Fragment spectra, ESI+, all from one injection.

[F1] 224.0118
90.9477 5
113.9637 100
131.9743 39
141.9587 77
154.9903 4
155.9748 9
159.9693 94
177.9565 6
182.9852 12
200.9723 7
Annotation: Reads as inorganic or metal-containing ion. (p = 0.80). Eluted at 13.9 min.

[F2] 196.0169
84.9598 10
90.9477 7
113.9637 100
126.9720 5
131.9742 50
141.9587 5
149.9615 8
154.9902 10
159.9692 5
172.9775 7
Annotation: Reads as inorganic or metal-containing ion. (p = 0.80). Eluted at 13.8 min.

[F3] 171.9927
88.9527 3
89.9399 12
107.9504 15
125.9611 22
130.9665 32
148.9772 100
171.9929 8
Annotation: Reads as inorganic or metal-containing ion. (p = 0.80). Eluted at 13.9 min.

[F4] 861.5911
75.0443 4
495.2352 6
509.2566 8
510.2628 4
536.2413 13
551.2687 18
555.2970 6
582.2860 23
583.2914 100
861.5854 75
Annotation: Tentatively CCc1c(C)c2[nH]c1=Cc1[nH]c3c(c1C)C(=O)C(C(=O)OC)C3=C1NC(=Cc3[nH]c(c(C)c3C)C=2)C(C)C1CCC(=O)OCC=C(C)CCCC(C)CCCC(C)CCCC(C)C or a related isomer (C54H76N4O5, [M+H]+). (p = 0.50). Eluted at 13.5 min.
Chance of each structure for C54H76N4O5 [M+H]+: CCc1c(C)c2[nH]c1=Cc1[nH]c3c(c1C)C(=O)C(C(=O)OC)C3=C1NC(=Cc3[nH]c(c(C)c3C)C=2)C(C)C1CCC(=O)OCC=C(C)CCCC(C)CCCC(C)CCCC(C)C: 0.38; C=CC1C2=NC(=C1C)C=C1N=C(C(CCC(=O)OCC=C(C)CCCC(C)CCCC(C)CCCC(C)C)C1C)C1C3N=C(C=C3C(=O)C1C(=O)OC)Cc1[nH]c(c(C)c1CC)C2: 0.13; C=Cc1c2[nH]c(c1C)C=C1NC(=C3c4[nH]c(c(C)c4C(=O)C3C(O)OC)C=c3[nH]c(cc3CC)=C2)C(CCC(=O)OCC=C(C)CCCC(C)CCCC(C)CCCC(C)C)C1C: 0.04; CCC1c2cc3cc4c([nH]3)c(c3nc(cc5[nH]c(cc(n2)C1C)c(C(C)=O)c5C)C(C)C3CCC(=O)OCC=C(C)CCCC(C)CCCC(C)CCCC(C)C)C(C(=O)OC)C4: 0.03; none of these: 0.42
Annotated peaks: 861.5854 = C54H77N4O5+ (precursor); 583.2914 = C34H39N4O5+; 582.2860 = C34H38N4O5+•; 555.2970 = C33H39N4O4+; 551.2687 = C35H37NO5+•; 536.2413 = C32H32N4O4+•

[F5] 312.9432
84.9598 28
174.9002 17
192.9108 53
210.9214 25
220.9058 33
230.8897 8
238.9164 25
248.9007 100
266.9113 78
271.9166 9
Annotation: Reads as inorganic or metal-containing ion. (p = 0.80). Eluted at 13.9 min.

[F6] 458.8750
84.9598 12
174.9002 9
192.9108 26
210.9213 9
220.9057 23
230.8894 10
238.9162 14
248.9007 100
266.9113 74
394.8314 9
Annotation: Reads as inorganic or metal-containing ion. (p = 0.80). Eluted at 13.8 min.

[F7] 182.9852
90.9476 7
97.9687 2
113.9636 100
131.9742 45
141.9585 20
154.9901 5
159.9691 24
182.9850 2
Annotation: Reads as inorganic or metal-containing ion. (p = 0.80). Eluted at 13.9 min.

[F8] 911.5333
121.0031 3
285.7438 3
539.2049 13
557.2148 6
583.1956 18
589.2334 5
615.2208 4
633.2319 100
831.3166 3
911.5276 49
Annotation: Ion C54H72N4NaO7+, likely [M+Na]+ of C54H72N4O7; structure open. (p = 0.75). Eluted at 13.7 min.
Annotated peaks: 911.5276 = C54H72N4NaO7+ (precursor); 633.2319 = C34H34N4NaO7+; 615.2208 = C34H32N4NaO6+; 583.1956 = C33H28N4NaO5+; 557.2148 = C32H30N4NaO4+

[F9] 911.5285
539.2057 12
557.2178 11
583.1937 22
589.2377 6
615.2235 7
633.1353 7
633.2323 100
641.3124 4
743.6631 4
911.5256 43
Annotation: Ion C54H72N4NaO7+, likely [M+Na]+ of C54H72N4O7; structure open. (p = 0.74). Eluted at 13.7 min.
Annotated peaks: 911.5256 = C54H72N4NaO7+ (precursor); 633.2323 = C34H34N4NaO7+; 583.1937 = C33H28N4NaO5+

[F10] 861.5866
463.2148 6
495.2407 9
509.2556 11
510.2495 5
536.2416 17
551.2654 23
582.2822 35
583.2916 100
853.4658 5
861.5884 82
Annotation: Tentatively CCc1c(C)c2[nH]c1=Cc1[nH]c3c(c1C)C(=O)C(C(=O)OC)C3=C1NC(=Cc3[nH]c(c(C)c3C)C=2)C(C)C1CCC(=O)OCC=C(C)CCCC(C)CCCC(C)CCCC(C)C or a related isomer (C54H76N4O5, [M+H]+). Likely class: Tetrapyrroles and derivatives. (p = 0.50). Eluted at 13.4 min.
Chance of each structure for C54H76N4O5 [M+H]+: CCc1c(C)c2[nH]c1=Cc1[nH]c3c(c1C)C(=O)C(C(=O)OC)C3=C1NC(=Cc3[nH]c(c(C)c3C)C=2)C(C)C1CCC(=O)OCC=C(C)CCCC(C)CCCC(C)CCCC(C)C: 0.38; C=CC1C2=NC(=C1C)C=C1N=C(C(CCC(=O)OCC=C(C)CCCC(C)CCCC(C)CCCC(C)C)C1C)C1C3N=C(C=C3C(=O)C1C(=O)OC)Cc1[nH]c(c(C)c1CC)C2: 0.13; C=Cc1c2[nH]c(c1C)C=C1NC(=C3c4[nH]c(c(C)c4C(=O)C3C(O)OC)C=c3[nH]c(cc3CC)=C2)C(CCC(=O)OCC=C(C)CCCC(C)CCCC(C)CCCC(C)C)C1C: 0.04; CCC1c2cc3cc4c([nH]3)c(c3nc(cc5[nH]c(cc(n2)C1C)c(C(C)=O)c5C)C(C)C3CCC(=O)OCC=C(C)CCCC(C)CCCC(C)CCCC(C)C)C(C(=O)OC)C4: 0.03; none of these: 0.42
Annotated peaks: 861.5884 = C54H77N4O5+ (precursor); 583.2916 = C34H39N4O5+; 582.2822 = C34H38N4O5+•; 551.2654 = C33H35N4O4+; 536.2416 = C32H32N4O4+•; 509.2556 = C31H33N4O3+; 495.2407 = C30H31N4O3+

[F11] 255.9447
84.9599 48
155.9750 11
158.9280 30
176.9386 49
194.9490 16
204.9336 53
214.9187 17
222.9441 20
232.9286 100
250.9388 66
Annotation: Reads as inorganic or metal-containing ion. (p = 0.80). Eluted at 13.9 min.

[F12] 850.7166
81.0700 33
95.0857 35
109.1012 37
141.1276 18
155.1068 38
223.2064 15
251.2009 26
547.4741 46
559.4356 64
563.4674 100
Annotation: Tentative composition C51H96NO8+. Eluted at 13.6 min.
Annotated peaks: 563.4674 = C35H63O5+; 547.4741 = C35H63O4+; 251.2009 = C16H27O2+; 223.2064 = C15H27O+; 155.1068 = C9H15O2+; 141.1276 = C9H17O+; 109.1012 = C8H13+; 95.0857 = C7H11+; 81.0700 = C6H9+

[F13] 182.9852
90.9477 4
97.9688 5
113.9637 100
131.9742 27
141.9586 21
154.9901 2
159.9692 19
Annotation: Reads as inorganic or metal-containing ion. (p = 0.80). Eluted at 13.8 min.

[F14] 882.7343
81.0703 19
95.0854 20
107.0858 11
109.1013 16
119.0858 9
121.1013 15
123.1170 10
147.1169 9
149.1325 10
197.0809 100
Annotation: Tentatively Ubiquinol, COc1c(O)c(C)c(CC=C(C)CCC=C(C)CCC=C(C)CCC=C(C)CCC=C(C)CCC=C(C)CCC=C(C)CCC=C(C)CCC=C(C)CCC=C(C)C)c(O)c1OC (C59H92O4, [M+NH4]+). (p = 0.70). Eluted at 13.2 min.
Chance of each structure for C59H92O4 [M+NH4]+: Ubiquinol, COc1c(O)c(C)c(CC=C(C)CCC=C(C)CCC=C(C)CCC=C(C)CCC=C(C)CCC=C(C)CCC=C(C)CCC=C(C)CCC=C(C)CCC=C(C)C)c(O)c1OC: 0.70; none of these: 0.30
Annotated peaks: 197.0809 = C10H13O4+; 149.1325 = C11H17+; 147.1169 = C11H15+; 123.1170 = C9H15+; 121.1013 = C9H13+; 119.0858 = C9H11+; 109.1013 = C8H13+; 107.0858 = C8H11+; 95.0854 = C7H11+; 81.0703 = C6H9+

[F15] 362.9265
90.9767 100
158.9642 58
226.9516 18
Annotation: Reads as inorganic or metal-containing ion. (p = 0.80). Eluted at 13.3 min.

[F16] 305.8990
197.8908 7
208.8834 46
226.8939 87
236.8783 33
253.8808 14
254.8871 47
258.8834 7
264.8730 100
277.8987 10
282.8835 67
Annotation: Reads as inorganic or metal-containing ion. (p = 0.80). Eluted at 13.9 min.

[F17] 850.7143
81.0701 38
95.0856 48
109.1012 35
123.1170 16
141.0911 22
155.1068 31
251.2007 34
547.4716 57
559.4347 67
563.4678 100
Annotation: Tentative composition C51H96NO8+. Eluted at 13.6 min.
Annotated peaks: 563.4678 = C35H63O5+; 547.4716 = C35H63O4+; 251.2007 = C16H27O2+; 155.1068 = C9H15O2+; 141.0911 = C8H13O2+; 123.1170 = C9H15+; 109.1012 = C8H13+; 95.0856 = C7H11+; 81.0701 = C6H9+

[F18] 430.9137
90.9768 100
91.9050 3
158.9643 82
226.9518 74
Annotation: Likely salt cluster ion: C6H6O12Na7+. (p = 0.84). Eluted at 13.4 min.

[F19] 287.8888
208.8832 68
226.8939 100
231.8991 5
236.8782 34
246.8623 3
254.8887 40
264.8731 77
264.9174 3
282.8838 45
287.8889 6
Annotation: Reads as inorganic or metal-containing ion. (p = 0.80). Eluted at 13.9 min.

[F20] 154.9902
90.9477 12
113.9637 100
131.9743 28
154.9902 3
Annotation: Reads as inorganic or metal-containing ion. (p = 0.80). Eluted at 13.8 min.

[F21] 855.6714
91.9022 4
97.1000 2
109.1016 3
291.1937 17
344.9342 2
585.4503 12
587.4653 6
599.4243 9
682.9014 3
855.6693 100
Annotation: Tentative composition C51H92NaO8+. Eluted at 13.6 min.
Annotated peaks: 855.6693 = C51H92NaO8+ (precursor); 587.4653 = C35H64NaO5+; 291.1937 = C16H28NaO3+; 109.1016 = C8H13+

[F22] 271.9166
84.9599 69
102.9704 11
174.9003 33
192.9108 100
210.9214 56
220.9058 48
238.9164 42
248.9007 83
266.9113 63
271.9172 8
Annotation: Reads as inorganic or metal-containing ion. (p = 0.80). Eluted at 13.9 min.

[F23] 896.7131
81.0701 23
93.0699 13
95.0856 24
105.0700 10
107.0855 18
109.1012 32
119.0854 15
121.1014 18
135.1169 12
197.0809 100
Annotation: Tentative composition C59H94NO5+. (p = 0.50). Eluted at 13.2 min.
Annotated peaks: 197.0809 = C10H13O4+; 135.1169 = C10H15+; 121.1014 = C9H13+; 119.0854 = C9H11+; 109.1012 = C8H13+; 107.0855 = C8H11+; 105.0700 = C8H9+; 95.0856 = C7H11+; 93.0699 = C7H9+; 81.0701 = C6H9+

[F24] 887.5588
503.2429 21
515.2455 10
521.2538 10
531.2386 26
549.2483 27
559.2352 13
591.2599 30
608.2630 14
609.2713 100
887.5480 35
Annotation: Tentative composition C55H73N4O6+. What was isolated is the M+2 isotope of that ion. (p = 0.56). Eluted at 13.4 min.

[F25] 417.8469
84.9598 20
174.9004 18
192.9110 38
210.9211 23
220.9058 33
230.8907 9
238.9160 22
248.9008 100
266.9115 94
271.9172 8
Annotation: Reads as inorganic or metal-containing ion. (p = 0.80). Eluted at 13.9 min.

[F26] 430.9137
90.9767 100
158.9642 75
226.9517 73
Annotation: Likely salt cluster ion: C6H6O12Na7+. (p = 0.84). Eluted at 13.3 min.

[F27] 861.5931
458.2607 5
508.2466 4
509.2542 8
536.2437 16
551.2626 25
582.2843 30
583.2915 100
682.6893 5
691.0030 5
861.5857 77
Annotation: Tentatively CCc1c(C)c2[nH]c1=Cc1[nH]c3c(c1C)C(=O)C(C(=O)OC)C3=C1NC(=Cc3[nH]c(c(C)c3C)C=2)C(C)C1CCC(=O)OCC=C(C)CCCC(C)CCCC(C)CCCC(C)C or a related isomer (C54H76N4O5, [M+H]+). Likely class: Tetrapyrroles and derivatives. (p = 0.50). Eluted at 13.4 min.
Chance of each structure for C54H76N4O5 [M+H]+: CCc1c(C)c2[nH]c1=Cc1[nH]c3c(c1C)C(=O)C(C(=O)OC)C3=C1NC(=Cc3[nH]c(c(C)c3C)C=2)C(C)C1CCC(=O)OCC=C(C)CCCC(C)CCCC(C)CCCC(C)C: 0.38; C=CC1C2=NC(=C1C)C=C1N=C(C(CCC(=O)OCC=C(C)CCCC(C)CCCC(C)CCCC(C)C)C1C)C1C3N=C(C=C3C(=O)C1C(=O)OC)Cc1[nH]c(c(C)c1CC)C2: 0.13; C=Cc1c2[nH]c(c1C)C=C1NC(=C3c4[nH]c(c(C)c4C(=O)C3C(O)OC)C=c3[nH]c(cc3CC)=C2)C(CCC(=O)OCC=C(C)CCCC(C)CCCC(C)CCCC(C)C)C1C: 0.04; CCC1c2cc3cc4c([nH]3)c(c3nc(cc5[nH]c(cc(n2)C1C)c(C(C)=O)c5C)C(C)C3CCC(=O)OCC=C(C)CCCC(C)CCCC(C)CCCC(C)C)C(C(=O)OC)C4: 0.03; none of these: 0.42
Annotated peaks: 861.5857 = C54H77N4O5+ (precursor); 583.2915 = C34H39N4O5+; 582.2843 = C34H38N4O5+•; 536.2437 = C34H34NO5+; 509.2542 = C31H33N4O3+

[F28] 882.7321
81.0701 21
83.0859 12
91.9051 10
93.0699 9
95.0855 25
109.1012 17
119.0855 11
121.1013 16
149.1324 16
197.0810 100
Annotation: [M+NH4]+ of C59H92O4, probably Ubiquinol, COc1c(O)c(C)c(CC=C(C)CCC=C(C)CCC=C(C)CCC=C(C)CCC=C(C)CCC=C(C)CCC=C(C)CCC=C(C)CCC=C(C)CCC=C(C)C)c(O)c1OC. (p = 0.71). Eluted at 13.3 min.
Chance of each structure for C59H92O4 [M+NH4]+: Ubiquinol, COc1c(O)c(C)c(CC=C(C)CCC=C(C)CCC=C(C)CCC=C(C)CCC=C(C)CCC=C(C)CCC=C(C)CCC=C(C)CCC=C(C)CCC=C(C)C)c(O)c1OC: 0.71; none of these: 0.29
Annotated peaks: 197.0810 = C10H13O4+; 149.1324 = C11H17+; 121.1013 = C9H13+; 119.0855 = C9H11+; 109.1012 = C8H13+; 95.0855 = C7H11+; 93.0699 = C7H9+; 83.0859 = C6H11+; 81.0701 = C6H9+

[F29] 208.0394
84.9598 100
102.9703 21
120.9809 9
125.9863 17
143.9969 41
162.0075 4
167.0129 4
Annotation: Likely calcium adduct ion: CaC7H10N3O2+. (p = 0.80). Eluted at 13.9 min.

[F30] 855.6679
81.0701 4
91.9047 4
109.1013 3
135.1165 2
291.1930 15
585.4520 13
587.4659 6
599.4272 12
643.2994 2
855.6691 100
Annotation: Tentative composition C51H92NaO8+. Eluted at 13.6 min.
Annotated peaks: 855.6691 = C51H92NaO8+ (precursor); 599.4272 = C35H60NaO6+; 585.4520 = C37H61O5+; 291.1930 = C16H28NaO3+; 135.1165 = C10H15+; 109.1013 = C8H13+; 81.0701 = C6H9+

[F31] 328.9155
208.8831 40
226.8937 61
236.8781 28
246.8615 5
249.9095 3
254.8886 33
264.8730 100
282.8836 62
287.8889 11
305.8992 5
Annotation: Reads as inorganic or metal-containing ion. (p = 0.80). Eluted at 13.8 min.

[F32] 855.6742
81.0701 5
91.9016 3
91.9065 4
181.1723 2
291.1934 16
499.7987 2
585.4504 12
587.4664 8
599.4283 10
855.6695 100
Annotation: Small ions: 81.0701 C6H9+. Eluted at 13.5 min.

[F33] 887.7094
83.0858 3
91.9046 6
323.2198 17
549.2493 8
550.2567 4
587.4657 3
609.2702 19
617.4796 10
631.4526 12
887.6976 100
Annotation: Small ions: 83.0858 C6H11+. Eluted at 13.6 min.

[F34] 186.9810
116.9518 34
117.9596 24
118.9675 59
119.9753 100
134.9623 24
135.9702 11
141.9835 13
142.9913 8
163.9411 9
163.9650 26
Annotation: Reads as inorganic or metal-containing ion. (p = 0.80). Eluted at 13.8 min.

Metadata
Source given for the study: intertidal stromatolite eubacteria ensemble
MS platform: Q Exactive
Preparation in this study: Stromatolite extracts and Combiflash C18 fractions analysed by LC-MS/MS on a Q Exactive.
This injection: setting: intertidal pool
Study: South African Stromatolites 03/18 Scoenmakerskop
